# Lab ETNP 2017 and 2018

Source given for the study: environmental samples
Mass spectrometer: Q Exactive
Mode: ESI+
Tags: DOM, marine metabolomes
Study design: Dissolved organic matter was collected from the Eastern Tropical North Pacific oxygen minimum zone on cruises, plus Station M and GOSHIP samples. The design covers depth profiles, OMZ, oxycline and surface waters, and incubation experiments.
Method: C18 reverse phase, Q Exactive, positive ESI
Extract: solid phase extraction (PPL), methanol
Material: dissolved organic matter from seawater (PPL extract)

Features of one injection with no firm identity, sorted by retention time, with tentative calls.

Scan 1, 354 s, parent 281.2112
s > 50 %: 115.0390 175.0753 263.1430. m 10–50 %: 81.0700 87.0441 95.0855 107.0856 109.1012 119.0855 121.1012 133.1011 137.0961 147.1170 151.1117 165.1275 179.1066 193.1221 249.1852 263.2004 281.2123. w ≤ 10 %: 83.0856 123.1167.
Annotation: Tentative composition C17H29O3+. Confidence 0.81.
Assigned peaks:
- m/z 281.2123 C17H29O3+ precursor
- m/z 263.2004 C17H27O2+ (loss of H2O)
- m/z 249.1852 C16H25O2+ (loss of CH4O)
- m/z 193.1221 C12H17O2+ (loss of C5H12O)
- m/z 179.1066 C11H15O2+
- m/z 165.1275 C11H17O+
- m/z 151.1117 C10H15O+
- m/z 147.1170 C11H15+
- m/z 137.0961 C9H13O+
- m/z 133.1011 C10H13+
- m/z 123.1167 C9H15+
- m/z 121.1012 C9H13+
- m/z 119.0855 C9H11+
- m/z 115.0390 C5H7O3+
- m/z 109.1012 C8H13+
- m/z 107.0856 C8H11+
- m/z 95.0855 C7H11+
- m/z 87.0441 C4H7O2+
- m/z 83.0856 C6H11+
- m/z 81.0700 C6H9+

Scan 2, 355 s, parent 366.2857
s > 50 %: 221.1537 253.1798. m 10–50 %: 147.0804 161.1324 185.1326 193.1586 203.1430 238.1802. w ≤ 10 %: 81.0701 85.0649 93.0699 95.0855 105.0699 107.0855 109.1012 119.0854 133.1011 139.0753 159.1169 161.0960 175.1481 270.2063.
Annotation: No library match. No confident formula. Low-mass fragments fit 161.1324 C12H17+, 119.0854 C9H11+, 109.1012 C8H13+, 107.0855 C8H11+, 105.0699 C8H9+, 95.0855 C7H11+, 93.0699 C7H9+.

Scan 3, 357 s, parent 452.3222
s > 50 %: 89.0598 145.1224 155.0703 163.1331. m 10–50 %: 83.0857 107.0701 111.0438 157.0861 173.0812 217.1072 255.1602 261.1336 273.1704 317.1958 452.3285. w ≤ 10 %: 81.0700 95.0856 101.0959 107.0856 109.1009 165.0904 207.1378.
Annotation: [M+NH4]+ of C22H42O8; best candidate, uncertain: Bis[2-(2-butoxyethoxy)ethyl] hexandioate, CCCCOCCOCCOC(=O)CCCCC(=O)OCCOCCOCCCC. Confidence 0.68.
Assigned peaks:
- m/z 217.1072 C10H17O5+
- m/z 207.1378 C13H19O2+
- m/z 173.0812 C8H13O4+
- m/z 165.0904 C10H13O2+
- m/z 163.1331 C8H19O3+
- m/z 157.0861 C8H13O3+
- m/z 155.0703 C8H11O3+
- m/z 145.1224 C8H17O2+
- m/z 111.0438 C6H7O2+
- m/z 109.1009 C8H13+
- m/z 107.0856 C8H11+
- m/z 107.0701 C4H11O3+
- m/z 101.0959 C6H13O+
- m/z 95.0856 C7H11+
- m/z 89.0598 C4H9O2+
- m/z 83.0857 C6H11+
- m/z 81.0700 C6H9+
Ranked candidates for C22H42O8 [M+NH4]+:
- Bis[2-(2-butoxyethoxy)ethyl] hexandioate, CCCCOCCOCCOC(=O)CCCCC(=O)OCCOCCOCCCC (68%)
- bis[2-(2-butoxyethoxy)ethyl] 2-propylpropanedioate, CCCCOCCOCCOC(=O)C(CCC)C(=O)OCCOCCOCCCC (3%)
- other (29%)

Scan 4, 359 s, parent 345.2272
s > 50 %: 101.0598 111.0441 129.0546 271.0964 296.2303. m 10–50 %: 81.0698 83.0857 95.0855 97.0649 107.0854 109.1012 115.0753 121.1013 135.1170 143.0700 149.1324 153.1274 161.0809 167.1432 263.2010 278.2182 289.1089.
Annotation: Tentative composition C18H33O6+. Another ion of the same compound would help confirm this. Confidence 0.88.
Assigned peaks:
- m/z 263.2010 C17H27O2+ (loss of CH6O4)
- m/z 167.1432 C11H19O+
- m/z 161.0809 C7H13O4+
- m/z 153.1274 C10H17O+
- m/z 149.1324 C11H17+
- m/z 143.0700 C7H11O3+
- m/z 135.1170 C10H15+
- m/z 129.0546 C6H9O3+
- m/z 121.1013 C9H13+
- m/z 115.0753 C6H11O2+
- m/z 111.0441 C6H7O2+
- m/z 109.1012 C8H13+
- m/z 107.0854 C8H11+
- m/z 101.0598 C5H9O2+
- m/z 97.0649 C6H9O+
- m/z 95.0855 C7H11+
- m/z 83.0857 C6H11+
- m/z 81.0698 C6H9+

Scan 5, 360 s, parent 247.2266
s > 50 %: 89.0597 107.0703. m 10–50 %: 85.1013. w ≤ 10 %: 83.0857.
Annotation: Tentatively 2-(2-decoxyethoxy)ethanol, CCCCCCCCCCOCCOCCO or a related isomer (C14H30O3, [M+H]+). Confidence 0.61.
Assigned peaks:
- m/z 107.0703 C4H11O3+
- m/z 85.1013 C6H13+
Ranked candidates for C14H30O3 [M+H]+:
- 2-(2-decoxyethoxy)ethanol, CCCCCCCCCCOCCOCCO (61%)
- 2-[2-(8-methylnonoxy)ethoxy]ethanol, CC(C)CCCCCCCOCCOCCO (5%)
- other (34%)

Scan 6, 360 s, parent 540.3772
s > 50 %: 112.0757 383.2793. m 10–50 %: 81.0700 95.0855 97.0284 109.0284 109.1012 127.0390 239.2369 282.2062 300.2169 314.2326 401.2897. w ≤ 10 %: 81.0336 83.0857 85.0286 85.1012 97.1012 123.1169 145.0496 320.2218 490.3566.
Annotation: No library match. Ranked ion formulas (unconfirmed): C30H51N3NaO4+ (score 0.09, explains 97%). Low-mass fragments fit 145.0496 C6H9O4+, 127.0390 C6H7O3+, 123.1169 C9H15+, 112.0757 C6H10NO+, 109.1012 C8H13+, 109.0284 C6H5O2+, 97.1012 C7H13+, 97.0284 C5H5O2+, 95.0855 C7H11+, 85.1012 C6H13+, 85.0286 C4H5O2+, 83.0857 C6H11+, 81.0700 C6H9+, 81.0336 C5H5O+.

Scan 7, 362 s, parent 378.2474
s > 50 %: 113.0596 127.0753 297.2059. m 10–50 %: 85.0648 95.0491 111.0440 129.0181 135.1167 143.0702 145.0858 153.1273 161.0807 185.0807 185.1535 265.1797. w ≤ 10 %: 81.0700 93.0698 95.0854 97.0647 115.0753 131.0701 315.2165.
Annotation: C18H36NO7+; most likely C18H32O7 as [M+NH4]+. No structure assigned. Confidence 0.80.
Assigned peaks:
- m/z 315.2165 C17H31O5+ (loss of CH5NO2)
- m/z 297.2059 C17H29O4+ (loss of CH7NO3)
- m/z 265.1797 C16H25O3+
- m/z 185.1535 C11H21O2+
- m/z 185.0807 C9H13O4+
- m/z 161.0807 C7H13O4+
- m/z 153.1273 C10H17O+
- m/z 145.0858 C7H13O3+
- m/z 143.0702 C7H11O3+
- m/z 135.1167 C10H15+
- m/z 131.0701 C6H11O3+
- m/z 129.0181 C5H5O4+
- m/z 127.0753 C7H11O2+
- m/z 115.0753 C6H11O2+
- m/z 113.0596 C6H9O2+
- m/z 111.0440 C6H7O2+
- m/z 97.0647 C6H9O+
- m/z 95.0854 C7H11+
- m/z 95.0491 C6H7O+
- m/z 93.0698 C7H9+
- m/z 85.0648 C5H9O+
- m/z 81.0700 C6H9+

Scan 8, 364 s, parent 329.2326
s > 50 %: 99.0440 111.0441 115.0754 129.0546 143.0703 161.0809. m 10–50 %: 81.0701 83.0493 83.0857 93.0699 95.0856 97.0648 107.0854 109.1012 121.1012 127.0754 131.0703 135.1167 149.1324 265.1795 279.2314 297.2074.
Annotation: C18H33O5+; most likely C18H32O5 as [M+H]+. No structure assigned. Confidence 0.83.
Assigned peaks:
- m/z 265.1795 C16H25O3+ (loss of C2H8O2)
- m/z 161.0809 C7H13O4+
- m/z 149.1324 C11H17+
- m/z 143.0703 C7H11O3+
- m/z 135.1167 C10H15+
- m/z 131.0703 C6H11O3+
- m/z 129.0546 C6H9O3+
- m/z 127.0754 C7H11O2+
- m/z 121.1012 C9H13+
- m/z 115.0754 C6H11O2+
- m/z 111.0441 C6H7O2+
- m/z 109.1012 C8H13+
- m/z 107.0854 C8H11+
- m/z 99.0440 C5H7O2+
- m/z 97.0648 C6H9O+
- m/z 95.0856 C7H11+
- m/z 93.0699 C7H9+
- m/z 83.0857 C6H11+
- m/z 83.0493 C5H7O+
- m/z 81.0701 C6H9+

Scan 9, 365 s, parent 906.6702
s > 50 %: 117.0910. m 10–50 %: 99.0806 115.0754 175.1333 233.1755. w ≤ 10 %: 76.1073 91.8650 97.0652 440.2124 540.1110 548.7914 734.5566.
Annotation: Likely CC(O)COC(C)COC(C)COC(C)COC(C)COC(C)COC(C)COC(C)COC(C)COC(C)COC(C)COC(C)COC(C)COC(C)COC(C)CO (C45H92O16, [M+NH4]+). Class: Organooxygen compounds. Confidence 0.75.
Assigned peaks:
- m/z 440.2124 C18H34NO11+
- m/z 233.1755 C12H25O4+
- m/z 175.1333 C9H19O3+
- m/z 117.0910 C6H13O2+
- m/z 115.0754 C6H11O2+
- m/z 99.0806 C6H11O+
- m/z 97.0652 C6H9O+
Ranked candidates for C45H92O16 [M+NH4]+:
- CC(O)COC(C)COC(C)COC(C)COC(C)COC(C)COC(C)COC(C)COC(C)COC(C)COC(C)COC(C)COC(C)COC(C)COC(C)CO (75%)
- other (25%)

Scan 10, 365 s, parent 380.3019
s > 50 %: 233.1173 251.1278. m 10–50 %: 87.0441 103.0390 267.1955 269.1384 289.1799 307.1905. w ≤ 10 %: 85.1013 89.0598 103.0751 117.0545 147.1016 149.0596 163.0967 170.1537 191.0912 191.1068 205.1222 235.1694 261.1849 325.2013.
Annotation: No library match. No confident formula. Low-mass fragments fit 163.0967 C7H15O4+, 103.0390 C4H7O3+, 89.0598 C4H9O2+, 87.0441 C4H7O2+, 85.1013 C6H13+.

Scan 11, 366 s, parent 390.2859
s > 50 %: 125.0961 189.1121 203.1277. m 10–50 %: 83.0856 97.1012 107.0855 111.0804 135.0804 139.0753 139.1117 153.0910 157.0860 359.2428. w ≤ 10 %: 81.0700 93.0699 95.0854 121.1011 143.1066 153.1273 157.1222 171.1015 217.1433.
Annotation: C20H40NO6+; most likely C20H36O6 as [M+NH4]+. No structure assigned. Confidence 0.90.
Assigned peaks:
- m/z 359.2428 C19H35O6+ (loss of CH5N)
- m/z 217.1433 C11H21O4+
- m/z 203.1277 C10H19O4+
- m/z 189.1121 C9H17O4+
- m/z 171.1015 C9H15O3+
- m/z 157.1222 C9H17O2+
- m/z 157.0860 C8H13O3+
- m/z 153.1273 C10H17O+
- m/z 153.0910 C9H13O2+
- m/z 143.1066 C8H15O2+
- m/z 139.1117 C9H15O+
- m/z 139.0753 C8H11O2+
- m/z 135.0804 C9H11O+
- m/z 125.0961 C8H13O+
- m/z 121.1011 C9H13+
- m/z 111.0804 C7H11O+
- m/z 107.0855 C8H11+
- m/z 97.1012 C7H13+
- m/z 95.0854 C7H11+
- m/z 93.0699 C7H9+
- m/z 83.0856 C6H11+
- m/z 81.0700 C6H9+

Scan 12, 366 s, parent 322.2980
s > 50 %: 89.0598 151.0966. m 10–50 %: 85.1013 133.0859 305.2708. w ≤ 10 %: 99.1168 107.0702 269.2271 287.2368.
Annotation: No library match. No confident formula. Neutral losses: NH3 to 305.2708. Low-mass fragments fit 107.0702 C4H11O3+, 89.0598 C4H9O2+, 85.1013 C6H13+.

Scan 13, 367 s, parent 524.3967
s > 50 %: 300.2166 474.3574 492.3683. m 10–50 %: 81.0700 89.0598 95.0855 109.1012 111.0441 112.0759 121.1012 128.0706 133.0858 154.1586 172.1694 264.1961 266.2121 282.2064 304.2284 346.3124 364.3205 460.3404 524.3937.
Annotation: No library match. No confident formula. Low-mass fragments fit 172.1694 C10H22NO+, 154.1586 C10H20N+, 133.0858 C6H13O3+, 128.0706 C6H10NO2+, 121.1012 C9H13+, 112.0759 C6H10NO+, 111.0441 C6H7O2+, 109.1012 C8H13+, 95.0855 C7H11+, 89.0598 C4H9O2+, 81.0700 C6H9+.

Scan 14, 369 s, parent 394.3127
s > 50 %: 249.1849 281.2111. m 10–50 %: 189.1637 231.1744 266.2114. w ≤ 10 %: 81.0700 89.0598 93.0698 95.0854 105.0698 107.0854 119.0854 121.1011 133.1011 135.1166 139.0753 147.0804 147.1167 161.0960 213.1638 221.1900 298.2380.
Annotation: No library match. No confident formula. Low-mass fragments fit 147.1167 C11H15+, 133.1011 C10H13+, 121.1011 C9H13+, 119.0854 C9H11+, 107.0854 C8H11+, 105.0698 C8H9+, 95.0854 C7H11+, 93.0698 C7H9+, 89.0598 C4H9O2+, 81.0700 C6H9+.

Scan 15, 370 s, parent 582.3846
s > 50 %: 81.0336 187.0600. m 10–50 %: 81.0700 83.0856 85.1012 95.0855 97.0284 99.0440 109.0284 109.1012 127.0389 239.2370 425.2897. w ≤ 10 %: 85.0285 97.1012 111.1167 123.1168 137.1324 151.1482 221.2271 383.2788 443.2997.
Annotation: Tentatively CCCCCCCCCCCCCCCC(=O)OC1C(O)C(COC(C)=O)OC(OCC(O)C(O)CO)C1O or a related isomer (C28H52O11, [M+NH4]+). Confidence 0.51.
Assigned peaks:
- m/z 239.2370 C16H31O+
- m/z 187.0600 C8H11O5+
- m/z 137.1324 C10H17+
- m/z 127.0389 C6H7O3+
- m/z 123.1168 C9H15+
- m/z 109.1012 C8H13+
- m/z 109.0284 C6H5O2+
- m/z 99.0440 C5H7O2+
- m/z 97.1012 C7H13+
- m/z 97.0284 C5H5O2+
- m/z 95.0855 C7H11+
- m/z 85.1012 C6H13+
- m/z 85.0285 C4H5O2+
- m/z 83.0856 C6H11+
- m/z 81.0700 C6H9+
- m/z 81.0336 C5H5O+

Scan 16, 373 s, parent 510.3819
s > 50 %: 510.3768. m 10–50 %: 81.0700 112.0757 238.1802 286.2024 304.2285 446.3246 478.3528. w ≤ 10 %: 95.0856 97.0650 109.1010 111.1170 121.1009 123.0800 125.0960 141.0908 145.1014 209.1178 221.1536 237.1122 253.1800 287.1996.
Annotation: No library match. No confident formula. Low-mass fragments fit 145.1014 C11H13+, 141.0908 C8H13O2+, 125.0960 C8H13O+, 121.1009 C9H13+, 112.0757 C6H10NO+, 111.1170 C8H15+, 109.1010 C8H13+, 97.0650 C6H9O+, 95.0856 C7H11+, 81.0700 C6H9+.

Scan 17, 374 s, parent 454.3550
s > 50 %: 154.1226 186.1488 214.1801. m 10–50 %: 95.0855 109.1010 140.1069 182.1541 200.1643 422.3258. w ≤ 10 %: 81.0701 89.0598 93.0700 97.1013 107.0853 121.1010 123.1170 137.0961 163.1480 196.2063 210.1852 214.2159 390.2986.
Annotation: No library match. No confident formula. Low-mass fragments fit 163.1480 C12H19+, 154.1226 C9H16NO+, 140.1069 C8H14NO+, 137.0961 C9H13O+, 123.1170 C9H15+, 121.1010 C9H13+, 109.1010 C8H13+, 107.0853 C8H11+, 97.1013 C7H13+, 95.0855 C7H11+, 93.0700 C7H9+, 89.0598 C4H9O2+, 81.0701 C6H9+.

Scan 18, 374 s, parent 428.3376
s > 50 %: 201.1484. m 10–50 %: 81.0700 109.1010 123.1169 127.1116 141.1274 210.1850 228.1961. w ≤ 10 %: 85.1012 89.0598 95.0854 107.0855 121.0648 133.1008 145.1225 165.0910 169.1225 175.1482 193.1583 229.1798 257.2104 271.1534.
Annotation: Tentative composition C24H46NO5+.
Assigned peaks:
- m/z 271.1534 C14H23O5+
- m/z 257.2104 C15H29O3+
- m/z 229.1798 C13H25O3+
- m/z 228.1961 C13H26NO2+
- m/z 210.1850 C13H24NO+
- m/z 201.1484 C11H21O3+
- m/z 193.1583 C13H21O+
- m/z 175.1482 C13H19+
- m/z 169.1225 C10H17O2+
- m/z 165.0910 C10H13O2+
- m/z 141.1274 C9H17O+
- m/z 133.1008 C10H13+
- m/z 127.1116 C8H15O+
- m/z 123.1169 C9H15+
- m/z 121.0648 C8H9O+
- m/z 109.1010 C8H13+
- m/z 95.0854 C7H11+
- m/z 85.1012 C6H13+
- m/z 81.0700 C6H9+

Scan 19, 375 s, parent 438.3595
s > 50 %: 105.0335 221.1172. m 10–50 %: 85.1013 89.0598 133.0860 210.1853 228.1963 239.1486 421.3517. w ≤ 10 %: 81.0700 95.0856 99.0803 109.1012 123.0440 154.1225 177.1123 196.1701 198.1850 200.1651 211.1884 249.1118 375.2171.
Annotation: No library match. No confident formula. Low-mass fragments fit 154.1225 C9H16NO+, 133.0860 C6H13O3+, 123.0440 C7H7O2+, 109.1012 C8H13+, 99.0803 C6H11O+, 95.0856 C7H11+, 89.0598 C4H9O2+, 85.1013 C6H13+, 81.0700 C6H9+.

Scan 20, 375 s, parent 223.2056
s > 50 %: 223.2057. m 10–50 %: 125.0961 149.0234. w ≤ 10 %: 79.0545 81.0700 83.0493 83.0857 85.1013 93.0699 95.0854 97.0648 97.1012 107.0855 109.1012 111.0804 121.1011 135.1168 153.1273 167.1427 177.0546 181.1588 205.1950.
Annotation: The ion is C15H27O+.

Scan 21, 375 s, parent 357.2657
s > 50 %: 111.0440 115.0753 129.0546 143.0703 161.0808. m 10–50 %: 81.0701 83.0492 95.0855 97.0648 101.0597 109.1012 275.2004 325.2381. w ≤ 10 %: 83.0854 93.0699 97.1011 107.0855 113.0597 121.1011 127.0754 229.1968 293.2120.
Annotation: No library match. No confident formula. Low-mass fragments fit 143.0703 C7H11O3+, 129.0546 C6H9O3+, 127.0754 C7H11O2+, 121.1011 C9H13+, 115.0753 C6H11O2+, 113.0597 C6H9O2+, 111.0440 C6H7O2+, 109.1012 C8H13+, 107.0855 C8H11+, 101.0597 C5H9O2+, 97.1011 C7H13+, 97.0648 C6H9O+, 95.0855 C7H11+, 93.0699 C7H9+, 83.0854 C6H11+, 83.0492 C5H7O+, 81.0701 C6H9+.

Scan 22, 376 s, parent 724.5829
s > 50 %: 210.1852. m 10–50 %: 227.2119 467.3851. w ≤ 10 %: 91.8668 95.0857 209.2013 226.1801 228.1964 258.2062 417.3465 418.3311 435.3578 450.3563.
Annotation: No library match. Ranked ion formulas (unconfirmed): C41H78N3O7+ (score 0.08, explains 94%).
